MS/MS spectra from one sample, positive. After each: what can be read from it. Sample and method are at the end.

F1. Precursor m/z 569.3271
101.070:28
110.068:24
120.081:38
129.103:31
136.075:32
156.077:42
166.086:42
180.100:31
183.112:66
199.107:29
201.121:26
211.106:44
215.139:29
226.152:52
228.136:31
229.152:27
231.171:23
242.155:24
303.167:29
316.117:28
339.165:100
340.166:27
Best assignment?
Likely formula C26H44N6O8 ([M+H]+, ion C26H45N6O8+). This scan alone may not settle the call. (p = 0.90). tR 267 s.
Chance of each structure for C26H44N6O8 [M+H]+: CCC(C)C(NC(=O)C(CCC(N)=O)NC(=O)C(NC(=O)C1CCC(=O)N1)C(C)C)C(=O)NC(C(=O)O)C(C)C (in silico): 0.07 | CC(C)CC(NC(=O)C(CCC(N)=O)NC(=O)C(NC(=O)C1CCC(=O)N1)C(C)C)C(=O)NC(C(=O)O)C(C)C (in silico): 0.03 | none of these: 0.90
Peak formulas, by exact mass: 101.070 C4H9N2O+ | 120.081 C8H10N+ | 129.103 C6H13N2O+ | 136.075 C8H10NO+ | 166.086 C9H12NO2+ | 180.100 C10H14NO2+ | 183.112 C9H15N2O2+ | 199.107 C9H15N2O3+ | 201.121 C9H17N2O3+ | 211.106 C10H15N2O3+ | 215.139 C10H19N2O3+ | 229.152 C11H21N2O3+ | 242.155 C16H20NO+ | 339.165 C15H23N4O5+

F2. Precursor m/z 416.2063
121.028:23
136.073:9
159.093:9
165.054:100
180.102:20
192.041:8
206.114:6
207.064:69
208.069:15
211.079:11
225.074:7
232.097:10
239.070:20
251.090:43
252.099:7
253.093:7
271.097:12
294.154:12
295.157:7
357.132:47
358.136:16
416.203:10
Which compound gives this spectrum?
Ion formula probably C23H30NO6+. (p = 0.55). tR 268 s.
Peak formulas, by exact mass: 121.028 C7H5O2+ | 165.054 C9H9O3+ | 180.102 C10H14NO2+ | 207.064 C11H11O4+ | 225.074 C11H13O5+ | 232.097 C13H14NO3+ | 239.070 C15H11O3+ | 251.090 C13H15O5+ | 252.099 C16H14NO2+ | 271.097 C16H15O4+ | 357.132 C20H21O6+ (loss of C3H9N)

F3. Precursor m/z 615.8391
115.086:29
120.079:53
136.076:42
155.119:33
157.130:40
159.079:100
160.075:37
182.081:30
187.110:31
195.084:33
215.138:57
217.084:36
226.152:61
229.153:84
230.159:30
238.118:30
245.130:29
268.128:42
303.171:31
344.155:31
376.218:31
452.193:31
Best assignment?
Small ions: 155.119 C8H15N2O+, 115.086 C5H11N2O+. tR 269 s.

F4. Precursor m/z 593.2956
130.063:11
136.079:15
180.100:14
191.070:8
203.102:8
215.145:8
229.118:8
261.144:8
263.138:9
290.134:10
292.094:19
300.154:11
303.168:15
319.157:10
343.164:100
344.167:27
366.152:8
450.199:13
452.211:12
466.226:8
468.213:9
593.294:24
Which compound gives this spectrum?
Ion formula probably C32H41N4O7+. This scan alone may not settle the call. (p = 0.78). tR 274 s.
Peak formulas, by exact mass: 130.063 C9H8N+ | 180.100 C10H14NO2+ | 191.070 C11H11O3+ | 203.102 C8H15N2O4+ | 229.118 C10H17N2O4+ | 261.144 C11H21N2O5+ | 263.138 C14H19N2O3+ | 300.154 C13H22N3O5+ | 366.152 C18H24NO7+ | 450.199 C25H28N3O5+ | 452.211 C25H30N3O5+ | 466.226 C26H32N3O5+ | 593.294 C32H41N4O7+ precursor

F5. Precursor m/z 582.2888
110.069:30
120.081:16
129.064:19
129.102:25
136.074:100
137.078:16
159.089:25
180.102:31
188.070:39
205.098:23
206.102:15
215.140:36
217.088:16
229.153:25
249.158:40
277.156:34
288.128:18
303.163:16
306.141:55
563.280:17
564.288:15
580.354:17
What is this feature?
Likely formula C30H39N5O7 ([M+H]+, ion C30H40N5O7+). Class: Polypeptides. This scan alone may not settle the call. (p = 0.91). tR 277 s.
Chance of each structure for C30H39N5O7 [M+H]+: CCC(C)C(NC(=O)C(N)Cc1ccc(O)cc1)C(=O)NC(C(=O)NC(Cc1c[nH]c2ccccc12)C(=O)O)C(C)O (in silico): 0.08 | CC(C)CC(NC(=O)C(N)Cc1ccc(O)cc1)C(=O)NC(C(=O)NC(Cc1c[nH]c2ccccc12)C(=O)O)C(C)O (in silico): 0.05 | none of these: 0.87
Peak formulas, by exact mass: 110.069 C5H8N3+ | 120.081 C8H10N+ | 129.064 C5H9N2O2+ | 129.102 C6H13N2O+ | 136.074 C8H10NO+ | 159.089 C10H11N2+ | 180.102 C10H14NO2+ | 188.070 C11H10NO2+ | 205.098 C11H13N2O2+ | 229.153 C11H21N2O3+ | 249.158 C14H21N2O2+ | 288.128 C10H18N5O5+ | 303.163 C12H23N4O5+

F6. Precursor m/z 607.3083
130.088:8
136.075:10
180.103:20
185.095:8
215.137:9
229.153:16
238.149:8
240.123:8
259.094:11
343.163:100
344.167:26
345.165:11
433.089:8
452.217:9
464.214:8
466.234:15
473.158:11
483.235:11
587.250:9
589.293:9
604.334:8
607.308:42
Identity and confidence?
Ion formula probably C33H43N4O7+. This scan alone may not settle the call. (p = 0.83). tR 282 s.
Peak formulas, by exact mass: 136.075 C8H10NO+ | 180.103 C10H14NO2+ | 185.095 C13H13O+ | 215.137 C10H19N2O3+ | 229.153 C11H21N2O3+ | 240.123 C12H18NO4+ | 464.214 C26H30N3O5+ | 483.235 C28H35O7+ | 589.293 C33H41N4O6+ (loss of H2O) | 607.308 C33H43N4O7+ precursor

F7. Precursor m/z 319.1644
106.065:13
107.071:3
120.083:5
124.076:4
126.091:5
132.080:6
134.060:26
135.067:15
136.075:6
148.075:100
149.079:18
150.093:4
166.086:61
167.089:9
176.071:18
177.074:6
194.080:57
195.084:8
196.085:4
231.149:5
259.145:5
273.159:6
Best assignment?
Likely formula C17H22N2O4 ([M+H]+, ion C17H23N2O4+). (p = 0.87). tR 288 s.
Peak formulas, by exact mass: 106.065 C7H8N+ | 124.076 C7H10NO+ | 126.091 C7H12NO+ | 132.080 C9H10N+ | 134.060 C8H8NO+ | 136.075 C8H10NO+ | 148.075 C9H10NO+ | 166.086 C9H12NO2+ | 176.071 C10H10NO2+ | 194.080 C10H12NO3+ | 231.149 C14H19N2O+ (loss of C3H4O3) | 259.145 C15H19N2O2+ (loss of C2H4O2) | 273.159 C16H21N2O2+ (loss of CH2O2)

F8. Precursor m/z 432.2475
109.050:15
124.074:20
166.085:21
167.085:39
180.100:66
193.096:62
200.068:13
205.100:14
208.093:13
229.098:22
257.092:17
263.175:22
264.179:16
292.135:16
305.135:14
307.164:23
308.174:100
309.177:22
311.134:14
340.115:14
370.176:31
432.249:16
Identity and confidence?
Tentative formulas, best first: C23H34N3O5+ 0.13. tR 292 s.

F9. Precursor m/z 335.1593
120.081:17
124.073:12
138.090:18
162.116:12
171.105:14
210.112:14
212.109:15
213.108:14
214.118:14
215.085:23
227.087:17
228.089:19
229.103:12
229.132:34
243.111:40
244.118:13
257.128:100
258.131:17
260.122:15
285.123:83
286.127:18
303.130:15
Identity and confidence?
Likely formula C17H22N2O5 ([M+H]+, ion C17H23N2O5+). This scan alone may not settle the call. (p = 0.71). tR 296 s.
Peak formulas, by exact mass: 120.081 C8H10N+ | 138.090 C8H12NO+ | 210.112 C11H16NO3+ | 229.132 C14H17N2O+ | 243.111 C14H15N2O2+ (loss of C3H8O3) | 244.118 C11H18NO5+ (loss of C6H5N) | 257.128 C15H17N2O2+ (loss of C2H6O3) | 285.123 C16H17N2O3+ (loss of CH6O2) | 303.130 C16H19N2O4+ (loss of CH4O)

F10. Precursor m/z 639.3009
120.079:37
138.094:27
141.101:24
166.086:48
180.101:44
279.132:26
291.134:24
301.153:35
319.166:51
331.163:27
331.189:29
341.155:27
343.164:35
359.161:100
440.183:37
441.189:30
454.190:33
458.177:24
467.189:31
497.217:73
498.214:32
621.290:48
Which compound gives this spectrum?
Likely formula C33H42N4O9 ([M+H]+, ion C33H43N4O9+). This scan alone may not settle the call. (p = 0.70). tR 298 s.
Peak formulas, by exact mass: 120.079 C8H10N+ | 141.101 C7H13N2O+ | 166.086 C9H12NO2+ | 180.101 C10H14NO2+ | 301.153 C17H21N2O3+ | 440.183 C23H26N3O6+ | 454.190 C24H28N3O6+ | 458.177 C24H28NO8+ | 498.214 C27H32NO8+ | 621.290 C33H41N4O8+ (loss of H2O)

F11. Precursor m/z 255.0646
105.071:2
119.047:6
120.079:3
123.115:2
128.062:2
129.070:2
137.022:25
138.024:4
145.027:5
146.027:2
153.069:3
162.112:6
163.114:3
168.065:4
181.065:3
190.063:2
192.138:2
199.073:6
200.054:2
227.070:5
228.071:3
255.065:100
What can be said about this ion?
Mass differences fit CO to 227.070, C2H2O3 to 181.065. Tentative formulas, best first: C9H12N4O3P+ 0.09. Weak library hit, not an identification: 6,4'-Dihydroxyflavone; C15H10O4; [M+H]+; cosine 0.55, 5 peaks. tR 300 s.

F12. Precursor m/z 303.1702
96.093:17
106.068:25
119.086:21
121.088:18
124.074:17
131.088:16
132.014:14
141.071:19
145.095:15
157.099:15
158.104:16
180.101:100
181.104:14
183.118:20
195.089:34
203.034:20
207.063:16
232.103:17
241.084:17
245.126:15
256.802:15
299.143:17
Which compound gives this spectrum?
Ion formula probably C17H23N2O3+. This scan alone may not settle the call. (p = 0.77). tR 308 s.
Peak formulas, by exact mass: 119.086 C9H11+ | 124.074 C7H10NO+ | 141.071 C11H9+ | 145.095 C6H13N2O2+ | 157.099 C12H13+ | 180.101 C10H14NO2+ | 183.118 C14H15+ | 245.126 C14H17N2O2+ (loss of C3H6O)

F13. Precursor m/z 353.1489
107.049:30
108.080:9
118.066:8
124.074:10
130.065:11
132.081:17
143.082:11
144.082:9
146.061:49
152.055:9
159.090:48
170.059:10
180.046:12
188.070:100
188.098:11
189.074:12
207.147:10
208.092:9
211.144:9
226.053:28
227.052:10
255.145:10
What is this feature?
Ion formula probably C20H21N2O4+. (p = 0.79). tR 315 s.
Peak formulas, by exact mass: 107.049 C7H7O+ | 108.080 C7H10N+ | 118.066 C8H8N+ | 124.074 C7H10NO+ | 130.065 C9H8N+ | 132.081 C9H10N+ | 143.082 C6H11N2O2+ | 146.061 C9H8NO+ | 159.090 C10H11N2+ | 170.059 C11H8NO+ | 188.070 C11H10NO2+

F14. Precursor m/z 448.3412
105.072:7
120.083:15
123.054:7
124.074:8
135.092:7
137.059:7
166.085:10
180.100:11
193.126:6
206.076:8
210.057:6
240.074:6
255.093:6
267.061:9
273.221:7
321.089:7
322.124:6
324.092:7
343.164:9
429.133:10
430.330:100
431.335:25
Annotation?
Ion formula probably C27H46NO4+. (p = 0.77). tR 319 s.
Peak formulas, by exact mass: 124.074 C7H10NO+ | 137.059 C8H9O2+ | 166.085 C9H12NO2+ | 180.100 C10H14NO2+ | 273.221 C19H29O+ | 430.330 C27H44NO3+ (loss of H2O)

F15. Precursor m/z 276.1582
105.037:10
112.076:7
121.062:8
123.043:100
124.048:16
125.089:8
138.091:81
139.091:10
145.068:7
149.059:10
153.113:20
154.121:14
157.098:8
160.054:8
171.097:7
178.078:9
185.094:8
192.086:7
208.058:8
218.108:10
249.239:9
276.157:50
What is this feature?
Likely formula C16H21NO3 ([M+H]+, ion C16H22NO3+). (p = 0.82). tR 325 s.
Peak formulas, by exact mass: 112.076 C6H10NO+ | 123.043 C7H7O2+ | 138.091 C8H12NO+ | 149.059 C9H9O2+ | 154.121 C9H16NO+ | 185.094 C13H13O+ (loss of C3H9NO2) | 276.157 C16H22NO3+ precursor

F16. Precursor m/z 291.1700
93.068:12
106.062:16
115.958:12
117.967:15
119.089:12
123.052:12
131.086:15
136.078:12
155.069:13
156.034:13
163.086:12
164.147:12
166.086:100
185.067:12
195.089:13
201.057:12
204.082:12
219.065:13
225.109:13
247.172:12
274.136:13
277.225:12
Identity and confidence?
Ion formula probably C16H23N2O3+. This scan alone may not settle the call. tR 325 s.

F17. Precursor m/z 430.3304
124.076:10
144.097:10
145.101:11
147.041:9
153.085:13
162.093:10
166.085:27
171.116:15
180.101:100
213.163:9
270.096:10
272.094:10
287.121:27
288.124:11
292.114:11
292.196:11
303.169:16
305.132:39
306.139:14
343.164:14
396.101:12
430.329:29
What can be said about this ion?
Ion formula C27H44NO3+; adduct and structure open. This scan alone may not settle the call. tR 328 s.

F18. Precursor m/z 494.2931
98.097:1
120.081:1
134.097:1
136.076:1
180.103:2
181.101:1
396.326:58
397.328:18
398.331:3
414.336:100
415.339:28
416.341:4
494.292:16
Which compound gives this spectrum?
Likely formula C27H43NO5S ([M+H]+, ion C27H44NO5S+). (p = 0.81). tR 332 s.
Peak formulas, by exact mass: 396.326 C27H42NO+ (loss of H2O4S) | 414.336 C27H44NO2+ (loss of SO3) | 494.292 C27H44NO5S+ precursor

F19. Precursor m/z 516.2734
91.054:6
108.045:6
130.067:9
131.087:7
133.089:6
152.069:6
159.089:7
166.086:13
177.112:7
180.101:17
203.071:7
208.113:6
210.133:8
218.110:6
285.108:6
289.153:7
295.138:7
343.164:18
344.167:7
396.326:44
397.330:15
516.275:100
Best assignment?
Ion formula probably C27H43NNaO5S+. This ion alone may not settle the call. (p = 0.68). tR 333 s.
Peak formulas, by exact mass: 91.054 C7H7+ | 108.045 C6H6NO+ | 130.067 C6H12NS+ | 131.087 C7H15S+ | 166.086 C9H12NO2+ | 210.133 C8H20NO5+ | 285.108 C15H18NaO4+ | 396.326 C25H43NNaO+ | 516.275 C27H43NNaO5S+ precursor

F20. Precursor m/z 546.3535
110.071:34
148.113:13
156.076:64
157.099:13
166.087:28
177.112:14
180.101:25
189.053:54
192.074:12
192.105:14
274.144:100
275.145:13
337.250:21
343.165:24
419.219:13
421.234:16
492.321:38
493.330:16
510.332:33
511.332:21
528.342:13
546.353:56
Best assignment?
Likely His-CA, CC(CCC(=O)NC(Cc1cnc[nH]1)C(=O)O)C1CCC2C3C(O)CC4CC(O)CCC4(C)C3CC(O)C12C or a close isomer (C30H47N3O6, [M+H]+). Class: Steroids and steroid derivatives. (p = 0.84). tR 338 s.
Chance of each structure for C30H47N3O6 [M+H]+: CC(CCC(=O)O)C1CCC2C3C(O)CC4CC(NC(Cc5cnc[nH]5)C(=O)O)CCC4(C)C3CC(O)C12C: 0.30 | His-CA, CC(CCC(=O)NC(Cc1cnc[nH]1)C(=O)O)C1CCC2C3C(O)CC4CC(O)CCC4(C)C3CC(O)C12C: 0.27 | CC(CCC(=O)c1ncc(CC(N)C(=O)O)[nH]1)C1CCC2C3C(O)CC4CC(O)CCC4(C)C3CC(O)C12C: 0.06 | none of these: 0.37
Peak formulas, by exact mass: 110.071 C5H8N3+ | 148.113 C10H14N+ | 156.076 C6H10N3O2+ | 157.099 C12H13+ | 166.087 C9H12NO2+ | 180.101 C10H14NO2+ | 189.053 C11H9O3+ | 192.074 C9H10N3O2+ | 274.144 C16H20NO3+ | 343.165 C19H23N2O4+ | 419.219 C22H31N2O6+ | 492.321 C30H42N3O3+ (loss of 3 H2O) | 493.330 C27H45N2O6+ (loss of C3H3N) | 510.332 C30H44N3O4+ (loss of 2 H2O) | 528.342 C30H46N3O5+ (loss of H2O) | 546.353 C30H48N3O6+ precursor

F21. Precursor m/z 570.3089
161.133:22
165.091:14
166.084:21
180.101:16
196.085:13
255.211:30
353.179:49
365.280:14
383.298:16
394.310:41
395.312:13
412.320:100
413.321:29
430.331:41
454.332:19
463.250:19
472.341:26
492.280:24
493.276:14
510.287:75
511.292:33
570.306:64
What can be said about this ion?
Likely formula C29H47NO8S ([M+H]+, ion C29H48NO8S+). Class: Steroids and steroid derivatives. (p = 0.86). tR 339 s.
Peak formulas, by exact mass: 161.133 C12H17+ | 165.091 C10H13O2+ | 166.084 C9H12NO2+ | 180.101 C10H14NO2+ | 353.179 C19H29O4S+ | 365.280 C26H37O+ | 383.298 C23H43O2S+ | 454.332 C26H48NO3S+ | 463.250 C26H39O5S+ | 472.341 C29H46NO4+ (loss of H2O4S) | 492.280 C27H42NO5S+ (loss of C2H6O3) | 510.287 C27H44NO6S+ (loss of C2H4O2) | 570.306 C29H48NO8S+ precursor

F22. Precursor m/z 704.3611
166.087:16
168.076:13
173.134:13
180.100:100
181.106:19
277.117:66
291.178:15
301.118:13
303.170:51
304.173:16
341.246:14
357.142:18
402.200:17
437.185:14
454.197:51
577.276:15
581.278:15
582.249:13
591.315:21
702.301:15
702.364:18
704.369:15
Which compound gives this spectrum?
Tentative formulas, best first: C37H54NO12+ 0.09. tR 339 s.

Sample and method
Organisms in the study include: Homo sapiens, Rattus norvegicus
Mass spectrometer: maXis
Preparation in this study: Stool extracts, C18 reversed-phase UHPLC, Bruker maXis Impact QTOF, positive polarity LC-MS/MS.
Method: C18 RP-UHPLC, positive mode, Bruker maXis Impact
Material: stool
Project: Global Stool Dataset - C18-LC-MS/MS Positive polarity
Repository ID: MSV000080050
